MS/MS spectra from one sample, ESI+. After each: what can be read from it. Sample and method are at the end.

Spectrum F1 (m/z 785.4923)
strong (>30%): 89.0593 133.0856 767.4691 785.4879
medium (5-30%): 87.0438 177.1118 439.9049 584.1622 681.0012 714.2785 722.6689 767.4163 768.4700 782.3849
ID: [M+NH4]+ of C34H70O18, probably HO-PEG17-OH, OCCOCCOCCOCCOCCOCCOCCOCCOCCOCCOCCOCCOCCOCCOCCOCCOCCO. What was isolated is the M+1 isotope of that ion. Estimated probability 0.88. RT = 197 s

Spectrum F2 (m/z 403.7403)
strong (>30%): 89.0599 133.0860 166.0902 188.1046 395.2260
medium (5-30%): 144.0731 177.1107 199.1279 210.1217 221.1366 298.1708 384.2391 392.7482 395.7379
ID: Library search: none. No confident formula. Low-mass fragments fit 133.0860 C6H13O3+, 89.0599 C4H9O2+. Commonly read as 133.0860 (polyethylene glycol unit), 89.0599 (polyethylene glycol unit), though other structures fit. RT = 198 s

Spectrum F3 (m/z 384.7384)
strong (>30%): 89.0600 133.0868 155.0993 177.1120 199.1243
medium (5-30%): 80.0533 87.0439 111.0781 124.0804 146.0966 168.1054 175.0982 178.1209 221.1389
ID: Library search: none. No confident formula. Low-mass fragments fit 146.0966 C10H12N+, 89.0600 C4H9O2+, 87.0439 C4H7O2+. Commonly read as 89.0600 (polyethylene glycol unit), though other structures fit. RT = 198 s

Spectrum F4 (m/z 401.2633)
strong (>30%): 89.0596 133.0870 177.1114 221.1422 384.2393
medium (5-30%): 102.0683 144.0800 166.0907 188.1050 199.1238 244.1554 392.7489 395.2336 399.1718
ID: Ion formula probably C20H37N2O6+. This scan alone may not settle the call. Estimated probability 0.86. RT = 198 s.
Peak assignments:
  384.2393 C20H34NO6+ (loss of NH3)
  244.1554 C12H22NO4+
  199.1238 C13H15N2+
  177.1114 C8H17O4+
  144.0800 C10H10N+
  89.0596 C4H9O2+

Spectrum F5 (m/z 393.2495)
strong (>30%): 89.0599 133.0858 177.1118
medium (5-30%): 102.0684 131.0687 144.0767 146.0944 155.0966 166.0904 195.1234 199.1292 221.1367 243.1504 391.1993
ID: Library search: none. Ranked ion formulas (unconfirmed): C20H33N4O4+ (57% of fragment height). Low-mass fragments fit 89.0599 C4H9O2+. Commonly read as 89.0599 (polyethylene glycol unit), though other structures fit. RT = 198 s

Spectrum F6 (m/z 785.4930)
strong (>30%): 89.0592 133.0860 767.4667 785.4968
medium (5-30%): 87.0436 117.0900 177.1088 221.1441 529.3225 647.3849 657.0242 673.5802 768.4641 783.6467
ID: [M+NH4]+ of C34H70O18, probably HO-PEG17-OH, OCCOCCOCCOCCOCCOCCOCCOCCOCCOCCOCCOCCOCCOCCOCCOCCOCCO. What was isolated is the M+1 isotope of that ion. Estimated probability 0.74. RT = 198 s

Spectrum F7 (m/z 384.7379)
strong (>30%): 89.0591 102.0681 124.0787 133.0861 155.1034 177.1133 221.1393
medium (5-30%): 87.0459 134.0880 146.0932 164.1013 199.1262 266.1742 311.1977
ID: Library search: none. No confident formula. Low-mass fragments fit 133.0861 C6H13O3+, 89.0591 C4H9O2+. Commonly read as 133.0861 (polyethylene glycol unit), 89.0591 (polyethylene glycol unit), though other structures fit. RT = 199 s

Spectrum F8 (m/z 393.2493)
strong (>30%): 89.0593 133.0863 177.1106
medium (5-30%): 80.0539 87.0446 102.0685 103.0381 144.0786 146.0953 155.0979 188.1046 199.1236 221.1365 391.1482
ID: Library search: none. Ranked ion formulas (unconfirmed): C20H33N4O4+ (72% of fragment height). Low-mass fragments fit 146.0953 C10H12N+, 133.0863 C6H13O3+, 103.0381 C4H7O3+, 89.0593 C4H9O2+, 87.0446 C4H7O2+. Commonly read as 133.0863 (polyethylene glycol unit), 89.0593 (polyethylene glycol unit), though other structures fit. RT = 199 s

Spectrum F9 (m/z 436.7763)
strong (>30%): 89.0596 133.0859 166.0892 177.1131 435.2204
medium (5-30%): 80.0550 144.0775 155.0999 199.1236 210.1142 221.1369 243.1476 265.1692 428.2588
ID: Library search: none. No confident formula. Low-mass fragments fit 133.0859 C6H13O3+, 89.0596 C4H9O2+. Commonly read as 133.0859 (polyethylene glycol unit), 89.0596 (polyethylene glycol unit), though other structures fit. RT = 204 s

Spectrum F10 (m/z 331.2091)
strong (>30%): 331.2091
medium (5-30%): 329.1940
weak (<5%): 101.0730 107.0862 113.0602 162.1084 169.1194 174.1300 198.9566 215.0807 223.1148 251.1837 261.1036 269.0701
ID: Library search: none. No confident formula. Low-mass fragments fit 113.0602 C6H9O2+, 107.0862 C8H11+. RT = 205 s

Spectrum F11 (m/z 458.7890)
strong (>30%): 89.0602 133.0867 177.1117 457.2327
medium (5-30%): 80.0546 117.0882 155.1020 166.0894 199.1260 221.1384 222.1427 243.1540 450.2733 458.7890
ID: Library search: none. No confident formula. Low-mass fragments fit 133.0867 C6H13O3+, 89.0602 C4H9O2+. Commonly read as 133.0867 (polyethylene glycol unit), 89.0602 (polyethylene glycol unit), though other structures fit. RT = 206 s

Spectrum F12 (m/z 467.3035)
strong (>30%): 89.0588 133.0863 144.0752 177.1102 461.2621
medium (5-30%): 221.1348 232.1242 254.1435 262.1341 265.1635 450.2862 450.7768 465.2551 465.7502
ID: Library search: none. No confident formula. Low-mass fragments fit 133.0863 C6H13O3+, 89.0588 C4H9O2+. Commonly read as 133.0863 (polyethylene glycol unit), 89.0588 (polyethylene glycol unit), though other structures fit. RT = 206 s

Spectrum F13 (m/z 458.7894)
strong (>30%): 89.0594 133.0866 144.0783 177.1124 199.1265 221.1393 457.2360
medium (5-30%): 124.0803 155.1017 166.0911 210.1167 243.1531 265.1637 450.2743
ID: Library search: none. No confident formula. Low-mass fragments fit 133.0866 C6H13O3+, 89.0594 C4H9O2+. Commonly read as 133.0866 (polyethylene glycol unit), 89.0594 (polyethylene glycol unit), though other structures fit. RT = 207 s

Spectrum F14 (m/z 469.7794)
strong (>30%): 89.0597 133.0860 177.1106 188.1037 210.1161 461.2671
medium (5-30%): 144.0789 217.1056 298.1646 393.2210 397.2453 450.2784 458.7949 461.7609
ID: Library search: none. No confident formula. Low-mass fragments fit 133.0860 C6H13O3+, 89.0597 C4H9O2+. Commonly read as 133.0860 (polyethylene glycol unit), 89.0597 (polyethylene glycol unit), though other structures fit. RT = 207 s

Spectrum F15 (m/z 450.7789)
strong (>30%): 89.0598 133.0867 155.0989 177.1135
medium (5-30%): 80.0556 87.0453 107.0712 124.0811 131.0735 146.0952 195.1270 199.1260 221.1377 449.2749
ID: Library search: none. No confident formula. Low-mass fragments fit 133.0867 C6H13O3+, 89.0598 C4H9O2+. Commonly read as 133.0867 (polyethylene glycol unit), 89.0598 (polyethylene glycol unit), though other structures fit. RT = 207 s

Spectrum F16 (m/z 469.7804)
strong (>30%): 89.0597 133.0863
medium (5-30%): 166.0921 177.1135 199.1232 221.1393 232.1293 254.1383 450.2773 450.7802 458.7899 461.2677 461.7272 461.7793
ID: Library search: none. No confident formula. Low-mass fragments fit 133.0863 C6H13O3+, 89.0597 C4H9O2+. Commonly read as 133.0863 (polyethylene glycol unit), 89.0597 (polyethylene glycol unit), though other structures fit. RT = 208 s

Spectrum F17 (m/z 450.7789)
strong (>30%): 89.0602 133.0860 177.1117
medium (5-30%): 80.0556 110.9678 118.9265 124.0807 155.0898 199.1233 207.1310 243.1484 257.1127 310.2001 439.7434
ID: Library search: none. No confident formula. Low-mass fragments fit 133.0860 C6H13O3+, 89.0602 C4H9O2+. Commonly read as 133.0860 (polyethylene glycol unit), 89.0602 (polyethylene glycol unit), though other structures fit. RT = 208 s

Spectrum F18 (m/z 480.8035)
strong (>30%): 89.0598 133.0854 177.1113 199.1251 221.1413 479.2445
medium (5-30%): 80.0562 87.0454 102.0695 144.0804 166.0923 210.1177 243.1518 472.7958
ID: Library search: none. No confident formula. Low-mass fragments fit 144.0804 C10H10N+, 89.0598 C4H9O2+. Commonly read as 89.0598 (polyethylene glycol unit), though other structures fit. RT = 209 s

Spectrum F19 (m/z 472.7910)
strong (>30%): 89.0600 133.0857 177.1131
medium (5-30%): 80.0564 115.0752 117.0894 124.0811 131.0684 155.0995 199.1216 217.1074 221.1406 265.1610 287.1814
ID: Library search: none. No confident formula. Low-mass fragments fit 89.0600 C4H9O2+. Commonly read as 89.0600 (polyethylene glycol unit), though other structures fit. RT = 209 s

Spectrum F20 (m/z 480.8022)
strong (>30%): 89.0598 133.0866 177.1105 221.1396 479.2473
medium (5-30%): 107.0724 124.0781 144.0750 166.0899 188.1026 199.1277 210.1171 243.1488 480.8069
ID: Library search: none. No confident formula. Low-mass fragments fit 133.0866 C6H13O3+, 89.0598 C4H9O2+. Commonly read as 133.0866 (polyethylene glycol unit), 89.0598 (polyethylene glycol unit), though other structures fit. RT = 209 s

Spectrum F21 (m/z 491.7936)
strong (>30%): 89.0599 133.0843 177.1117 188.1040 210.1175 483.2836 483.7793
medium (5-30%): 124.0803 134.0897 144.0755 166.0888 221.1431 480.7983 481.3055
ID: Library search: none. No confident formula. Low-mass fragments fit 144.0755 C5H10N3O2+, 89.0599 C4H9O2+. Commonly read as 89.0599 (polyethylene glycol unit), though other structures fit. RT = 210 s

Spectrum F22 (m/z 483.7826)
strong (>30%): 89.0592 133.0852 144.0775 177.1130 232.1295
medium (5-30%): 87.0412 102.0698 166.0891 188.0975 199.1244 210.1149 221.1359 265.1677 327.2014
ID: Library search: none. No confident formula. Low-mass fragments fit 89.0592 C4H9O2+. Commonly read as 89.0592 (polyethylene glycol unit), though other structures fit. RT = 210 s

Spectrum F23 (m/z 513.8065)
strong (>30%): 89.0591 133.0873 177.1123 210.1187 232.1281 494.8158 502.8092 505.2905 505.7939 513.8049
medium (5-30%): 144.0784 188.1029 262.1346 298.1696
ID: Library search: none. No confident formula. Low-mass fragments fit 89.0591 C4H9O2+. Commonly read as 89.0591 (polyethylene glycol unit), though other structures fit. RT = 210 s

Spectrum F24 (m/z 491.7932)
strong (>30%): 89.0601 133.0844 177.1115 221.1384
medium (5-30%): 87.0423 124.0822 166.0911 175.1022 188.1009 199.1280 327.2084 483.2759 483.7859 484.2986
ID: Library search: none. No confident formula. Low-mass fragments fit 89.0601 C4H9O2+. Commonly read as 89.0601 (polyethylene glycol unit), though other structures fit. RT = 211 s

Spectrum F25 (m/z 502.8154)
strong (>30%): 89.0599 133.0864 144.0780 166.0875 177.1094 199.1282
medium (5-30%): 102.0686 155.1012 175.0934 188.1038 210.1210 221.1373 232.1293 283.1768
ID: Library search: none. No confident formula. Low-mass fragments fit 133.0864 C6H13O3+, 89.0599 C4H9O2+. Commonly read as 133.0864 (polyethylene glycol unit), 89.0599 (polyethylene glycol unit), though other structures fit. RT = 212 s

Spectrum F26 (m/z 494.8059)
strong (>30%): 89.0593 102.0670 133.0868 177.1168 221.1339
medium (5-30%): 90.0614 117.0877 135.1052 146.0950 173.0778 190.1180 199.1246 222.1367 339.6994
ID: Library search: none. No confident formula. Low-mass fragments fit 89.0593 C4H9O2+. Commonly read as 89.0593 (polyethylene glycol unit), though other structures fit. RT = 212 s

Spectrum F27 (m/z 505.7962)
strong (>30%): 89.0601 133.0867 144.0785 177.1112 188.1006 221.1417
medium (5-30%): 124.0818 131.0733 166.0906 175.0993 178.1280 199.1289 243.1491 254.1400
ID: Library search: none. No confident formula. Low-mass fragments fit 133.0867 C6H13O3+, 89.0601 C4H9O2+. Commonly read as 133.0867 (polyethylene glycol unit), 89.0601 (polyethylene glycol unit), though other structures fit. RT = 213 s

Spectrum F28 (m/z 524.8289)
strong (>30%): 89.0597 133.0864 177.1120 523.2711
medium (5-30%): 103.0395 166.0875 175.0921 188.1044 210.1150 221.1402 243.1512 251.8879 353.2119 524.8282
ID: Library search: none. No confident formula. Low-mass fragments fit 133.0864 C6H13O3+, 103.0395 C4H7O3+, 89.0597 C4H9O2+. Commonly read as 133.0864 (polyethylene glycol unit), 89.0597 (polyethylene glycol unit), though other structures fit. RT = 213 s

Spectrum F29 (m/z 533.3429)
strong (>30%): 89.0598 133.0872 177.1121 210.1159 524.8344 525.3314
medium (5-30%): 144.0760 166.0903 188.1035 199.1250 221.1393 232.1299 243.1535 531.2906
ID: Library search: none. No confident formula. Low-mass fragments fit 144.0760 C5H10N3O2+, 89.0598 C4H9O2+. Commonly read as 89.0598 (polyethylene glycol unit), though other structures fit. RT = 213 s

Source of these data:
Source: Homo sapiens
Acquired on: maXis
Study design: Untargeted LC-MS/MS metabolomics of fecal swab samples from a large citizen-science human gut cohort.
Clinical group: unhealthy (not otherwise specified)
Material: feces
Extract: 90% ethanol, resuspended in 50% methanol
Data set: AmericanGut3K dataset
Keywords: Fecal
Repository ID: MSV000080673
